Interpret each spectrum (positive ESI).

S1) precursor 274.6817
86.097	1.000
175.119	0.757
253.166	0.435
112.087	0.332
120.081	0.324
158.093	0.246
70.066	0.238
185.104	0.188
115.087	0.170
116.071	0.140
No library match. No confident formula. tR 4.0 min.

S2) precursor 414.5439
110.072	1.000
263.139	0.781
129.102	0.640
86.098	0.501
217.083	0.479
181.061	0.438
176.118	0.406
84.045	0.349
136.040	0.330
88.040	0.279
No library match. No confident formula. Small ions: 129.102 C6H13N2O+, 110.072 C5H8N3+, 88.040 C3H6NO2+, 84.045 C4H6NO+. tR 4.0 min.

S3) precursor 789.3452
245.114	1.000
235.108	0.553 "C12H15N2O3+"
382.176	0.365 "C21H24N3O4+"
120.080	0.263 "C8H10N+"
207.113	0.238 "C11H15N2O2+"
408.177	0.153 "C19H26N3O7+"
246.116	0.135
136.076	0.124 "C8H10NO+"
283.147	0.114
383.177	0.092
[M+H]+ of C40H48N6O11; probably CC(N)C(=O)NC(Cc1ccc(O)cc1)C(=O)NC(Cc1ccccc1)C(=O)NC(Cc1ccc(O)cc1)C(=O)N1CCCC1C(=O)NC(CCC(=O)O)C(=O)O or a near isomer. Class: Polypeptides. tR 4.1 min.
Candidates for C40H48N6O11 [M+H]+, with the chance of each: 76% CC(N)C(=O)NC(Cc1ccc(O)cc1)C(=O)NC(Cc1ccccc1)C(=O)NC(Cc1ccc(O)cc1)C(=O)N1CCCC1C(=O)NC(CCC(=O)O)C(=O)O | 24% none of these

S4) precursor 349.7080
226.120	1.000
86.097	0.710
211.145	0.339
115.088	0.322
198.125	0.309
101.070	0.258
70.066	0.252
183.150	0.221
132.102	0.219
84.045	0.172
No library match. No confident formula. Small ions: 132.102 C6H14NO2+, 84.045 C4H6NO+, 70.066 C4H8N+. tR 4.1 min.

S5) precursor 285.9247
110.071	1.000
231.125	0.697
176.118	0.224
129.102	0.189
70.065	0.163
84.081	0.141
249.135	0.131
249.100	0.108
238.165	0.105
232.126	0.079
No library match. No confident formula. Small ions: 84.081 C5H10N+, 70.065 C4H8N+. tR 4.1 min.

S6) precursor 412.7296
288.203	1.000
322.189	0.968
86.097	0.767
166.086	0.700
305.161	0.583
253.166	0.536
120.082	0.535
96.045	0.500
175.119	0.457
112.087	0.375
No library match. No confident formula. Small ions: 120.082 C8H10N+, 112.087 C5H10N3+, 86.097 C5H12N+. tR 4.1 min.

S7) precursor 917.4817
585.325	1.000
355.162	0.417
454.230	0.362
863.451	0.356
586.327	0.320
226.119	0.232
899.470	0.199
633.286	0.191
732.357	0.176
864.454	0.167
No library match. No confident formula. Losses from the precursor: H2O to 899.470, 3 H2O to 863.451. tR 4.2 min.

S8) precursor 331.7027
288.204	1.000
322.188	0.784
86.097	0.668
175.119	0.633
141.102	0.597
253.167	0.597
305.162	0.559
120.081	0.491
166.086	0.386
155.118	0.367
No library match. No confident formula. Small ions: 120.081 C8H10N+, 86.097 C5H12N+. tR 4.2 min.

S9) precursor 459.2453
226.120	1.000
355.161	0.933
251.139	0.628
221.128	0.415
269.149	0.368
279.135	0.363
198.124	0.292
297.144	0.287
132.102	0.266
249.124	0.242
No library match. Tentative formulas, best first: C20H35N4O8+ (score 0.14, explains 81%). Small ions: 132.102 C6H14NO2+. tR 4.2 min.

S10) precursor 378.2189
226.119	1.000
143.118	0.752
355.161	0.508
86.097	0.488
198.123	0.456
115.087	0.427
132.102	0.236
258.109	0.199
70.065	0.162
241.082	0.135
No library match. No confident formula. Small ions: 143.118 C7H15N2O+, 132.102 C6H14NO2+, 115.087 C5H11N2O+, 86.097 C5H12N+, 70.065 C4H8N+. tR 4.2 min.

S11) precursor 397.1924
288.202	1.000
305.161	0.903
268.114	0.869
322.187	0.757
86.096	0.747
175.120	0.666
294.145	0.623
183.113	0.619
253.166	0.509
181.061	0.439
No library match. No confident formula. Small ions: 86.096 C5H12N+. tR 4.2 min.

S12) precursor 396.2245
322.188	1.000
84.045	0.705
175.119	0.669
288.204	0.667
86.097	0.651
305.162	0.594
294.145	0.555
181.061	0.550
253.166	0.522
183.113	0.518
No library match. No confident formula. Losses from the precursor: C3H9NO2 to 305.162. Small ions: 86.097 C5H12N+, 84.045 C4H6NO+. tR 4.2 min.

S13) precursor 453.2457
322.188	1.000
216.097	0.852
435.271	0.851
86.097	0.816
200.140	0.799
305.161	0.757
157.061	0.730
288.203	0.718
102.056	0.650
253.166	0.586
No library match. No confident formula. Small ions: 157.061 C6H9N2O3+, 102.056 C4H8NO2+, 86.097 C5H12N+. tR 4.2 min.

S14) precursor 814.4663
814.466	1.000 "C36H64N9O12+ (precursor)"
244.093	0.987 "C9H14N3O5+"
683.373	0.911 "C30H51N8O10+ loss of C6H13NO2"
570.288	0.695 "C24H40N7O9+"
358.137	0.666
471.220	0.558
327.203	0.536
456.246	0.534
357.177	0.424
213.160	0.424 "C11H21N2O2+"
Ion formula probably C36H64N9O12+. tR 4.2 min.

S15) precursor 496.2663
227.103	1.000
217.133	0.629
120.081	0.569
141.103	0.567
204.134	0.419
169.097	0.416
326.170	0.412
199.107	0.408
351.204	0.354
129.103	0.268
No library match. No confident formula. Small ions: 141.103 C7H13N2O+, 129.103 C6H13N2O+, 120.081 C8H10N+. tR 4.3 min.

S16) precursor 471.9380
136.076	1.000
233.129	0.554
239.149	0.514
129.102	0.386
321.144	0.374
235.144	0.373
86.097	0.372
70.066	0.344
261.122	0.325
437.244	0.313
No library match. No confident formula. Small ions: 136.076 C8H10NO+, 129.102 C6H13N2O+, 86.097 C5H12N+, 70.066 C4H8N+. tR 4.3 min.

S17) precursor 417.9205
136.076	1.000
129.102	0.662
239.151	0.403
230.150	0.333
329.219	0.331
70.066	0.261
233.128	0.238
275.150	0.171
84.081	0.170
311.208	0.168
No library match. No confident formula. Small ions: 136.076 C8H10NO+, 129.102 C6H13N2O+, 84.081 C5H10N+. tR 4.3 min.

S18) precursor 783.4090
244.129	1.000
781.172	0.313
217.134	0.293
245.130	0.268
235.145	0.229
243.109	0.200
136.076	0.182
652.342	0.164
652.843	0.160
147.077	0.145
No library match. No confident formula. Small ions: 147.077 C5H11N2O3+, 136.076 C8H10NO+. tR 4.3 min.

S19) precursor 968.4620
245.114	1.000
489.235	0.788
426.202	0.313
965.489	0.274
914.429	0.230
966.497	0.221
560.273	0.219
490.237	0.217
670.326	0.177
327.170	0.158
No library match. No confident formula. Losses from the precursor: 3 H2O to 914.429. tR 4.3 min.

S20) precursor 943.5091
943.512	1.000 "C41H71N10O15+ (precursor)"
812.416	0.632
585.288	0.612
244.094	0.458
228.136	0.420
795.392	0.382
471.221	0.348
229.118	0.339 "C10H17N2O4+"
699.331	0.334 "C29H47N8O12+"
358.138	0.325 "C14H16N9O3+"
Ion formula probably C41H71N10O15+. tR 4.3 min.

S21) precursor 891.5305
566.330	1.000
891.530	0.950 "C42H71N10O11+ (precursor)"
326.208	0.840
453.247	0.481
538.336	0.339
567.333	0.336
340.162	0.140
327.212	0.138
229.155	0.122 "C11H21N2O3+"
454.250	0.116
[M+H]+ of C42H70N10O11; a weak lead is CCC(C)C(NC(=O)C(CC(N)=O)NC(=O)C(CCC(N)=O)NC(=O)C1CCCN1C(=O)C(N)CC(C)C)C(=O)N1CCCC1C(=O)N1CCCC1C(=O)NC(CC(C)C)C(=O)O or something close to it. tR 4.3 min.
Candidates for C42H70N10O11 [M+H]+, with the chance of each: 13% CCC(C)C(NC(=O)C(CC(N)=O)NC(=O)C(CCC(N)=O)NC(=O)C1CCCN1C(=O)C(N)CC(C)C)C(=O)N1CCCC1C(=O)N1CCCC1C(=O)NC(CC(C)C)C(=O)O | 87% none of these

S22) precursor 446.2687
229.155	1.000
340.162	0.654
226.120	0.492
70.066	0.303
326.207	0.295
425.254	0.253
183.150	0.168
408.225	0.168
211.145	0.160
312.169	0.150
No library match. No confident formula. Small ions: 70.066 C4H8N+. tR 4.3 min.

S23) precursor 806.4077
245.114	1.000
489.235	0.409 "C24H33N4O7+"
806.408	0.145 "C41H56N7O10+ (precursor)"
217.134	0.138 "C13H17N2O+"
560.272	0.136 "C27H38N5O8+"
246.117	0.125
490.237	0.119
562.301	0.097
247.145	0.092 "C14H19N2O2+"
392.184	0.082
[M+H]+ of C41H55N7O10; a weak lead is CC(NC(=O)C(NC(=O)C(N)Cc1ccccc1)C(C)C)C(=O)N1CCCC1C(=O)NC(Cc1ccccc1)C(=O)N1CCCC1C(=O)NC(CCC(=O)O)C(=O)O or something close to it. tR 4.4 min.
Candidates for C41H55N7O10 [M+H]+, with the chance of each: 60% CC(NC(=O)C(NC(=O)C(N)Cc1ccccc1)C(C)C)C(=O)N1CCCC1C(=O)NC(Cc1ccccc1)C(=O)N1CCCC1C(=O)NC(CCC(=O)O)C(=O)O | 40% none of these

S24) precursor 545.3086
217.133	1.000 "C13H17N2O+"
227.103	0.829 "C10H15N2O4+"
326.171	0.449 "C15H24N3O5+"
351.201	0.429
245.129	0.366 "C14H17N2O2+"
204.134	0.363 "C8H18N3O3+"
120.081	0.343 "C8H10N+"
143.118	0.299 "C7H15N2O+"
199.108	0.247 "C9H15N2O3+"
218.137	0.226
Likely formula C27H40N6O6 ([M+H]+, ion C27H41N6O6+). This scan alone may not settle the call. tR 4.4 min.
Candidates for C27H40N6O6 [M+H]+, with the chance of each: 9% CC(C)CC(NC(=O)C(NC(=O)C(CCC(N)=O)NC(=O)C(N)Cc1c[nH]c2ccccc12)C(C)C)C(=O)O (in silico) | 5% CCC(C)C(NC(=O)C(NC(=O)C(CCC(N)=O)NC(=O)C(N)Cc1c[nH]c2ccccc12)C(C)C)C(=O)O (in silico) | 86% none of these

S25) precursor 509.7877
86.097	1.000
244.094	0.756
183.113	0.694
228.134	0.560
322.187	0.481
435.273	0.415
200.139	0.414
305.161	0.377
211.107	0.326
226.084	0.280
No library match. No confident formula. Small ions: 86.097 C5H12N+. tR 4.4 min.

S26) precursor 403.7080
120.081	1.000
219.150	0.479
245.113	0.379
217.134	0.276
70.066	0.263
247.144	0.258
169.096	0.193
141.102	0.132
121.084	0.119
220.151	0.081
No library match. No confident formula. Small ions: 141.102 C7H13N2O+, 120.081 C8H10N+, 70.066 C4H8N+. tR 4.4 min.

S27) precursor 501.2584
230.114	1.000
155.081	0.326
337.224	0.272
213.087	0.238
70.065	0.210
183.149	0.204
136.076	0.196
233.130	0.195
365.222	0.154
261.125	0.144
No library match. No confident formula. Small ions: 136.076 C8H10NO+, 70.065 C4H8N+. tR 4.4 min.

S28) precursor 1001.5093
1001.508	1.000 "C50H69N10O12+ (precursor)"
594.325	0.258
365.220	0.189
772.405	0.149
337.225	0.120 "C17H29N4O3+"
595.326	0.110
230.114	0.101 "C9H16N3O4+"
773.403	0.054
741.390	0.048
984.491	0.043
[M+H]+ of C50H68N10O12; a weak lead is CCC(C)C(NC(=O)C1CCCN1C(=O)CNC(=O)C1CCCN1C(=O)C(Cc1ccccc1)NC(=O)C1CCCN1C(=O)C(N)Cc1ccc(O)cc1)C(=O)N1CCCC1C(=O)NC(CC(N)=O)C(=O)O or something close to it. Class: Carboxylic acids and derivatives. tR 4.4 min.
Candidates for C50H68N10O12 [M+H]+, with the chance of each: 38% CCC(C)C(NC(=O)C1CCCN1C(=O)CNC(=O)C1CCCN1C(=O)C(Cc1ccccc1)NC(=O)C1CCCN1C(=O)C(N)Cc1ccc(O)cc1)C(=O)N1CCCC1C(=O)NC(CC(N)=O)C(=O)O | 62% none of these

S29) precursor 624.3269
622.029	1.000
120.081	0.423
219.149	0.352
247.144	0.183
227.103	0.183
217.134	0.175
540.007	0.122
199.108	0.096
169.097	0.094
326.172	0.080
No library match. No confident formula. Small ions: 169.097 C8H13N2O2+, 120.081 C8H10N+. tR 4.4 min.

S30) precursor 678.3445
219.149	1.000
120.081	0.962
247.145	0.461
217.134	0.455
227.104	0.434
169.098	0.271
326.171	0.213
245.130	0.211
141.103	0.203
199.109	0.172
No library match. No confident formula. Small ions: 169.098 C8H13N2O2+, 141.103 C7H13N2O+, 120.081 C8H10N+. tR 4.4 min.

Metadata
Source given for the study: food metagenome
MS platform: maXis
Preparation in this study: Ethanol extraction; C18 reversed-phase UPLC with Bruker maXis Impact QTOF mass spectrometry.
Extract: ethanol
Method: C18 RP-UPLC, Bruker maXis Impact QTOF
Material: food
Title: ONR - Human Diet - QTOF
